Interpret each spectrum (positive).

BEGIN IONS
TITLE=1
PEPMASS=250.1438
87.0554 2
98.0601 1 C5H8NO+
111.0441 3 C6H7O2+
113.0597 1 C6H9O2+
126.0547 2 C6H8NO2+
140.0708 1 C7H10NO2+
141.0547 1 C7H9O3+
158.0813 2 C7H12NO3+ (C7H8 lost)
176.1068 3 C11H14NO+ (C3H6O2 lost)
186.0912 1 C12H12NO+ (C2H8O2 lost)
188.1074 1 C12H14NO+ (C2H6O2 lost)
188.1263 3
190.0854 2
190.1224 2 C12H16NO+ (C2H4O2 lost)
192.1028 1 C11H14NO2+ (C3H6O lost)
197.0808 1
200.0916 1
204.1015 5 C12H14NO2+ (C2H6O lost)
204.1387 1 C13H18NO+ (CH2O2 lost)
205.0965 2
206.1169 2 C12H16NO2+ (C2H4O lost)
214.0863 1
232.0614 1
232.0963 8
232.1155 2
232.1342 5 C14H18NO2+ (H2O lost)
233.0939 1
250.1442 100 C14H20NO3+ precursor
END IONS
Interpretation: Ion formula C14H20NO3+; adduct and structure open. Estimated probability 1.00. Retention time: 1.5 min.

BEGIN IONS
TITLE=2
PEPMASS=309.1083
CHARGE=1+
86.0601 3 C4H8NO+
111.0442 3 C6H7O2+
179.0846 7
202.0863 3 C12H12NO2+
219.1139 4 C12H15N2O2+ (C2H2O4 lost)
220.0973 3 C12H14NO3+ (C2H3NO3 lost)
245.0947 4
245.1294 5
246.0765 3 C13H12NO4+ (CH5NO2 lost)
247.1081 5 C13H15N2O3+ (CH2O3 lost)
247.1444 3
248.0915 3 C13H14NO4+ (CH3NO2 lost)
249.0866 3 C12H13N2O4+ (C2H4O2 lost)
255.0774 5 C14H11N2O3+ (3 H2O lost)
263.1041 9
263.1396 6
265.1191 3 C13H17N2O4+ (CO2 lost)
265.1544 3
273.0872 24 C14H13N2O4+ (2 H2O lost)
273.1226 6
274.0714 4 C14H12NO5+ (H2O + NH3 lost)
274.1081 3
277.0822 4 C13H13N2O5+ (CH4O lost)
291.0979 46 C14H15N2O5+ (H2O lost)
291.1341 39
292.0834 5
292.1220 6
309.1087 100 C14H17N2O6+ precursor
END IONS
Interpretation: Ion C14H17N2O6+, likely [M+H]+ of C14H16N2O6; structure open. Estimated probability 0.87. Retention time: 1.4 min.

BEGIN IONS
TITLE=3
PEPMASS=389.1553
197.0922 12 C9H13N2O3+
225.1239 3 C11H17N2O3+
226.1314 4
241.0819 5 C10H13N2O5+
268.1063 3
269.1136 3 C12H17N2O5+
270.1212 6 C12H18N2O5+•
283.0927 7 C12H15N2O6+
283.1292 8 C13H19N2O5+
285.1425 3
296.1003 5
308.0820 2
314.1110 6 C13H18N2O7+•
329.1346 54 C14H21N2O7+ (C2H4O2 lost)
336.0747 3
354.0850 5
389.1558 100 C16H25N2O9+ precursor
END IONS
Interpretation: Ion C16H25N2O9+, likely [M+H]+ of C16H24N2O9; structure open. Estimated probability 0.77. Retention time: 1.3 min.

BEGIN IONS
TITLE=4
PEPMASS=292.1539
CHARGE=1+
95.0492 2 C6H7O+
99.0442 1 C5H7O2+
100.1124 3 C6H14N+
111.0439 1 C6H7O2+
124.0761 1 C7H10NO+
139.0756 1 C8H11O2+
147.0806 1 C10H11O+
163.0616 7
182.0812 1 C9H12NO3+
183.0656 1 C9H11O4+
193.0507 1
193.0863 1 C11H13O3+ (C5H9NO lost)
194.1008 2
211.0607 1
221.0810 2 C12H13O4+ (C4H9N lost)
230.1539 1 C15H20NO+ (CH2O3 lost)
232.0970 1 C13H14NO3+ (C3H8O lost)
232.1337 1 C14H18NO2+ (C2H4O2 lost)
239.0920 2
247.1078 1
248.1300 1
257.0655 2
257.1016 1
274.1118 3
274.1443 2 C16H20NO3+ (H2O lost)
275.1060 2
275.1390 1
292.1555 100 C16H22NO4+ precursor
END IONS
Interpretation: Ion formula C16H22NO4+; adduct and structure open. This scan alone may not settle the call. Estimated probability 0.92. Retention time: 1.1 min.

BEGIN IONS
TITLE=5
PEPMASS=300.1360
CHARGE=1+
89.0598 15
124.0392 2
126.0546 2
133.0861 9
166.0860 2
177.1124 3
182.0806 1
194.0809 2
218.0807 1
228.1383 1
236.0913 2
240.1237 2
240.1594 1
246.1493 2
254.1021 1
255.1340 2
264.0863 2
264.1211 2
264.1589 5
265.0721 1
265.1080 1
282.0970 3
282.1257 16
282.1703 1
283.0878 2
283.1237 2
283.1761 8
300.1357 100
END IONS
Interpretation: Mass differences fit H2O to 282.1257. Small ions: 133.0861 C6H13O3+, 126.0546 C6H8NO2+, 124.0392 C6H6NO2+, 89.0598 C4H9O2+. Possible markers: 133.0861 (polyethylene glycol unit), 89.0598 (polyethylene glycol unit). Ranked ion formulas (unconfirmed): C14H23NO4P+ (score 0.91, explains 56%). The first would be C14H22NO4P as [M+H]+. Retention time: 1.3 min.

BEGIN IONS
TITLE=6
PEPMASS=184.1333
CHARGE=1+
79.0543 1 C6H7+
82.0290 2 C4H4NO+
93.0700 2 C7H9+ (C3H9NO2 lost)
94.0651 2 C6H8N+ (C4H10O2 lost)
96.0808 2 C6H10N+ (C4H8O2 lost)
110.0602 4 C6H8NO+ (C4H10O lost)
110.0964 2 C7H12N+ (C3H6O2 lost)
124.0400 1
124.0758 5 C7H10NO+ (C3H8O lost)
124.1122 3 C8H14N+ (C2H4O2 lost)
125.0597 2 C7H9O2+ (C3H9N lost)
131.0857 1 C10H11+ (2 H2O + NH3 lost)
135.1168 2
138.0553 3
138.0912 3 C8H12NO+ (C2H6O lost)
138.1278 3 C9H16N+ (CH2O2 lost)
141.1023 2
142.0503 2
142.0861 2 C7H12NO2+ (C3H6 lost)
149.0968 2 C10H13O+ (H2O + NH3 lost)
152.0706 3
153.0297 3
166.0495 3
166.0615 19
166.0845 4
166.1228 25 C10H16NO+ (H2O lost)
166.1593 4
184.1333 100 C10H18NO2+ precursor
END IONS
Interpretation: Ion C10H18NO2+, likely [M+H]+ of C10H17NO2; structure open. Estimated probability 0.87. Retention time: 1.2 min.

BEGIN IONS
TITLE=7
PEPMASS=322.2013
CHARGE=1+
97.0285 1 C5H5O2+
111.0443 1 C6H7O2+
116.0710 1 C5H10NO2+
120.0811 1 C8H10N+
122.0966 1 C8H12N+
123.1044 3
125.0598 1 C7H9O2+
138.0554 2 C7H8NO2+
139.0585 1
140.1073 1 C8H14NO+
152.0708 1 C8H10NO2+
157.0611 1
166.1231 1 C10H16NO+
175.1192 3
192.1748 2 C13H22N+
198.0883 1 C10H14O4+•
259.1078 1
276.1318 1
277.1160 1
278.0585 1
287.0747 1
304.0829 1
304.1260 2
304.1609 1
304.1896 1
305.1129 2
305.1606 1
322.2015 100 C18H28NO4+ precursor
END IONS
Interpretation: Tentative composition C18H28NO4+. This scan alone may not settle the call. Estimated probability 0.87. Retention time: 1.2 min.

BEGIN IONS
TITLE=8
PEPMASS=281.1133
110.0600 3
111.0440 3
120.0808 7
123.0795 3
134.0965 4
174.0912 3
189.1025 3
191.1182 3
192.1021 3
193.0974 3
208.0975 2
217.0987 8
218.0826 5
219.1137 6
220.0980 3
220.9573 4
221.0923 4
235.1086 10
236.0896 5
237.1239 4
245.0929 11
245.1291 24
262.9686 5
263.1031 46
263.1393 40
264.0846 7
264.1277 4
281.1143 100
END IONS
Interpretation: Ion formula C13H17N2O5+; adduct and structure open. This scan alone may not settle the call. Retention time: 1.3 min.

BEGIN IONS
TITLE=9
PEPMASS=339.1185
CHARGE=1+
164.0706 7 C9H10NO2+
204.1026 7 C12H14NO2+
231.1137 8 C13H15N2O2+
232.0971 10 C13H14NO3+
234.0757 6 C12H12NO4+
249.1231 10 C13H17N2O3+ (C2H2O4 lost)
259.1085 7 C14H15N2O3+ (CH4O4 lost)
261.0872 7 C13H13N2O4+ (C2H6O3 lost)
275.1019 22
275.1377 7
276.0873 15 C14H14NO5+ (CH5NO2 lost)
277.1181 18 C14H17N2O4+ (CH2O3 lost)
277.1544 7
278.1037 7
279.0970 10 C13H15N2O5+ (C2H4O2 lost)
293.1129 26 C14H17N2O5+ (CH2O2 lost)
293.1486 6
294.0999 7
294.1388 12
303.0970 24 C15H15N2O5+ (2 H2O lost)
303.1332 8
304.0826 12 C15H14NO6+ (H2O + NH3 lost)
321.0681 7
321.1082 84 C15H17N2O6+ (H2O lost)
321.1447 42
322.0931 22 C15H16NO7+ (NH3 lost)
322.1360 21
339.1183 100 C15H19N2O7+ precursor
END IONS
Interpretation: Ion C15H19N2O7+, likely [M+H]+ of C15H18N2O7; structure open. Estimated probability 0.86. Retention time: 1.4 min.

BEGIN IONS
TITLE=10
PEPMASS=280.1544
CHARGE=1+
111.0438 1 C6H7O2+
125.0597 1 C7H9O2+
126.0551 1 C6H8NO2+
134.0963 1 C9H12N+
149.0233 1 C8H5O3+
150.0269 1
162.0917 1 C10H12NO+
163.0868 1
180.1020 1 C10H14NO2+
190.0862 1 C11H12NO2+ (C4H10O2 lost)
192.1023 1 C11H14NO2+ (C4H8O2 lost)
206.1177 1 C12H16NO2+ (C3H6O2 lost)
216.1017 1 C13H14NO2+ (C2H8O2 lost)
217.1243 1
218.1176 1 C13H16NO2+ (C2H6O2 lost)
220.0968 1 C12H14NO3+ (C3H8O lost)
220.1336 1 C13H18NO2+ (C2H4O2 lost)
234.0750 1
234.1127 1 C13H16NO3+ (C2H6O lost)
234.1478 2
235.1073 1
244.0968 1
248.0915 1
262.0780 1
262.1095 3
262.1453 3
263.1016 2
280.1550 100 C15H22NO4+ precursor
END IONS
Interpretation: Ion formula C15H22NO4+; adduct and structure open. This scan alone may not settle the call. Estimated probability 0.95. Retention time: 1.2 min.

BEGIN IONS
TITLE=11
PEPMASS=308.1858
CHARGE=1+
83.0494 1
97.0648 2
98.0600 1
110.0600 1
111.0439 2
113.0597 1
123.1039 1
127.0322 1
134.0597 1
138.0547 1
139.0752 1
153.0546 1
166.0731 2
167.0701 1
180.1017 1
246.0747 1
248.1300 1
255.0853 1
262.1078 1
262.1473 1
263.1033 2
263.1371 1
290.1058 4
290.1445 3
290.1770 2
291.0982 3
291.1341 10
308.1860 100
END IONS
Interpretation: Tentative composition C17H26NO4+. Retention time: 1.2 min.

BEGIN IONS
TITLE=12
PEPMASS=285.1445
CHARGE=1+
84.0809 2 C5H10N+
105.0366 4
110.0600 2 C6H8NO+
123.0476 3
138.0550 2 C7H8NO2+
140.0704 2 C7H10NO2+
154.0861 2 C8H12NO2+
186.0995 2
195.1135 3 C10H15N2O2+ (C3H6O3 lost)
197.0923 20 C9H13N2O3+ (C4H8O2 lost)
222.0755 2 C11H12NO4+ (C2H9NO lost)
225.0867 1 C10H13N2O4+ (C3H8O lost)
225.1246 1
226.1313 10 C11H18N2O3+•
239.1036 4 C11H15N2O4+ (C2H6O lost)
240.0850 2
240.1329 2
241.0818 12 C10H13N2O5+ (C3H8 lost)
245.1136 9 C10H17N2O5+ (C3H4 lost)
250.1078 2 C13H16NO4+ (H2O + NH3 lost)
253.1185 2 C12H17N2O4+ (CH4O lost)
267.0992 5
267.1333 5 C13H19N2O4+ (H2O lost)
268.0810 2
268.1192 2
270.1214 12 C12H18N2O5+•
281.1866 2
285.1448 100 C13H21N2O5+ precursor
END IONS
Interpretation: Ion C13H21N2O5+, likely [M+H]+ of C13H20N2O5; structure open. Estimated probability 0.85. Retention time: 1.2 min.
Ranked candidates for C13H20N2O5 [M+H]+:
- Palythene, CC=CNC1=C(OC)C(=NCC(=O)O)CC(O)(CO)C1 (0.47)
- not listed (0.53)

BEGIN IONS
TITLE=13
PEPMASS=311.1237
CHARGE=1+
86.0965 21 C5H12N+
110.0603 5 C6H8NO+
118.0864 27 C5H12NO2+
122.0713 11
124.0757 4 C7H10NO+
126.0550 4 C6H8NO2+
136.0758 5 C8H10NO+
138.0551 4 C7H8NO2+
162.0917 4 C10H12NO+
164.0703 4 C9H10NO2+
202.0860 4 C12H12NO2+
204.1025 4 C12H14NO2+
220.0969 5 C12H14NO3+ (C2H5NO3 lost)
232.0971 5 C13H14NO3+ (CH5NO3 lost)
247.1091 8
248.0910 8 C13H14NO4+ (CH5NO2 lost)
249.1249 8
250.1080 4 C13H16NO4+ (CH3NO2 lost)
251.1029 5 C12H15N2O4+ (C2H4O2 lost)
265.1183 17 C13H17N2O4+ (CH2O2 lost)
266.1043 6
275.1026 15 C14H15N2O4+ (2 H2O lost)
276.0860 7 C14H14NO5+ (H2O + NH3 lost)
293.0795 5
293.1135 51 C14H17N2O5+ (H2O lost)
293.1510 10
294.0947 12
311.1247 100 C14H19N2O6+ precursor
END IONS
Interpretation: Ion C14H19N2O6+, likely [M+H]+ of C14H18N2O6; structure open. Estimated probability 0.84. Retention time: 1.2 min.

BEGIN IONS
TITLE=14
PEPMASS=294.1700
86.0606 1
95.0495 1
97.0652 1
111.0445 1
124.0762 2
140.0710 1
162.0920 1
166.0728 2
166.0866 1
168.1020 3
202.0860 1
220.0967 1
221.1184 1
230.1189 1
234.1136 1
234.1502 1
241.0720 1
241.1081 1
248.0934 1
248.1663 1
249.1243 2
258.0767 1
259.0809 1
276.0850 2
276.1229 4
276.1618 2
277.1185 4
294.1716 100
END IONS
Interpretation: Tentative composition C16H24NO4+. Retention time: 1.5 min.

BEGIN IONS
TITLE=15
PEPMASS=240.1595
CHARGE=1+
81.0339 2 C5H5O+
85.0284 2 C4H5O2+
87.0442 1 C4H7O2+
89.0598 10
99.0442 6 C5H7O2+
103.0391 3 C4H7O3+
107.0701 1 C4H11O3+
113.0599 2 C6H9O2+
127.0393 2 C6H7O3+
133.0860 6
152.0707 2 C8H10NO2+ (C5H12O lost)
159.0652 2
173.0808 2
176.0705 2
178.0861 1 C10H12NO2+ (C3H10O lost)
180.1003 2
180.1380 2 C11H18NO+ (C2H4O2 lost)
181.0979 3
194.0810 3
194.1172 2 C11H16NO2+ (C2H6O lost)
195.1239 17
204.0654 1
222.0393 1
222.0751 6
222.1132 3
222.1487 5 C13H20NO2+ (H2O lost)
223.1078 3
240.1595 100 C13H22NO3+ precursor
END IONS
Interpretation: Tentative composition C13H22NO3+. This scan alone may not settle the call. Estimated probability 0.80. Retention time: 1.3 min.

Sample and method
Source given for the study: Ocean Environmental Samples
MS platform: Q Exactive
Method: Q Exactive
Data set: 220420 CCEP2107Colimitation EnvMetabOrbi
